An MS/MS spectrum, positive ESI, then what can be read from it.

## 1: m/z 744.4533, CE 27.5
(55.055; 25) "C4H7+"
(67.055; 30) "C5H7+"
(69.071; 23) "C5H9+"
(71.050; 74) "C4H7O+"
(81.034; 27) "C5H5O+"
(81.071; 31) "C6H9+"
(85.029; 100) "C4H5O2+"
(95.086; 32) "C7H11+"
(391.285; 47) "C24H39O4+"
(409.296; 29) "C24H41O5+"
Best ion formula, uncertain: C38H66NO13+. Confidence 0.61.

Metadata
Study organism: Osmanthus fragrans
MS platform: Q Exactive
Study: Reference metabolome of Osmanthus fragrans, several tissues, redundant spectra removed
